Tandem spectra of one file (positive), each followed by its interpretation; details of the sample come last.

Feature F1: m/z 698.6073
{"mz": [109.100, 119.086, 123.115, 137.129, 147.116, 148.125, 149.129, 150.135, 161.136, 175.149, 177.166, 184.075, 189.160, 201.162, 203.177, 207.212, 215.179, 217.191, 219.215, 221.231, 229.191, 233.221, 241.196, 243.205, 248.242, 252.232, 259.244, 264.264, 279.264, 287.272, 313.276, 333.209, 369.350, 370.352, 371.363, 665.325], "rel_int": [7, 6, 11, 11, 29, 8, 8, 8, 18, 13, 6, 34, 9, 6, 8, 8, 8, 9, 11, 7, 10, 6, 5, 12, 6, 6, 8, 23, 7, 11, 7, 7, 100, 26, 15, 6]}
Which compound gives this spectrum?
Small ions: 119.086 C9H11+. Formula: undetermined. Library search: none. tR 622 s.

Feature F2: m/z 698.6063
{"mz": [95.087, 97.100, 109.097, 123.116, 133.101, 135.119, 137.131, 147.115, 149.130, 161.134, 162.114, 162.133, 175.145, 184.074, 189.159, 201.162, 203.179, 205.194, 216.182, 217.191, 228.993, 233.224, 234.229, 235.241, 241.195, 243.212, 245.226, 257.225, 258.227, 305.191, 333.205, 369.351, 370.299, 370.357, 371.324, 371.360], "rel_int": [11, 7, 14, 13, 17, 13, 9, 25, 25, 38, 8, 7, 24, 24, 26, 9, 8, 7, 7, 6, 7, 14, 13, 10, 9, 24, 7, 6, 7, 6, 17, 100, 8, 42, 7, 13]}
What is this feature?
C45H80NO4+; most likely C45H76O4 as [M+NH4]+. No structure assigned. Estimated probability 0.72. tR 626 s.
Peak formulas, by exact mass: m/z 95.087 C7H11+ | m/z 97.100 C7H13+ | m/z 123.116 C9H15+ | m/z 133.101 C10H13+ | m/z 137.131 C10H17+ | m/z 201.162 C15H21+ | m/z 203.179 C15H23+ | m/z 205.194 C15H25+ | m/z 233.224 C17H29+ | m/z 235.241 C17H31+ | m/z 241.195 C18H25+ | m/z 243.212 C18H27+ | m/z 245.226 C18H29+ | m/z 257.225 C19H29+ | m/z 305.191 C22H25O+ | m/z 333.205 C20H29O4+ | m/z 369.351 C27H45+

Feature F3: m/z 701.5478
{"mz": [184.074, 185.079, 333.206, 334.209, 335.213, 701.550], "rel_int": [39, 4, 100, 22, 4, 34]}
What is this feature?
Tentative formulas, best first: C42H73N2O6+, score 0.08. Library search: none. tR 675 s.

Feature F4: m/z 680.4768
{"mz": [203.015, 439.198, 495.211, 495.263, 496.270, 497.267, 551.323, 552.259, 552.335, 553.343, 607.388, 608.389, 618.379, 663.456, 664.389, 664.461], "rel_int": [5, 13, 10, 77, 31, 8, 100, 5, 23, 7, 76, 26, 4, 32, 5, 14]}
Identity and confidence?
Ion formula probably C42H67NO4P+. Class: Organic phosphoric acids and derivatives. Estimated probability 0.86. tR 707 s.
Peak formulas, by exact mass: m/z 495.263 C30H40O4P+ | m/z 553.343 C34H50O4P+ | m/z 607.388 C38H56O4P+ | m/z 663.456 C42H64O4P+

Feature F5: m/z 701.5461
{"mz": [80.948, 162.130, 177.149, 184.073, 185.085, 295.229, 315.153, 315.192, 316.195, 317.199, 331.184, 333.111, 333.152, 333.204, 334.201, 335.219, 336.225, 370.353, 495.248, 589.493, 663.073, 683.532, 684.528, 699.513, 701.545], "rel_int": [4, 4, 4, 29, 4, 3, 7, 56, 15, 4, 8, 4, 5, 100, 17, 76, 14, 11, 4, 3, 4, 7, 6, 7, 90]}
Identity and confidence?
C45H74NaO4+; most likely C45H74O4 as [M+Na]+. No structure assigned. This scan alone may not settle the call. Estimated probability 0.74. tR 734 s.
Peak formulas, by exact mass: m/z 315.153 C17H24NaO4+ | m/z 315.192 C18H28NaO3+ | m/z 683.532 C45H72NaO3+ | m/z 701.545 precursor

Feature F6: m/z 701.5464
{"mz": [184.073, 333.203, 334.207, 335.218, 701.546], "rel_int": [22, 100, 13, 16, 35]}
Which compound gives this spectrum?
Tentative formulas, best first: C42H73N2O6+, score 0.10. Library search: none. tR 782 s.

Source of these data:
Organism: Mus musculus
MS platform: maXis
Study design: Blood samples from antibiotic-treated mice were profiled by mass spectrometry.
Sample: method: maXis qTOF; material: blood
Dataset: Antibiotic Mice blood 2.11.19
Tags: antibiotics
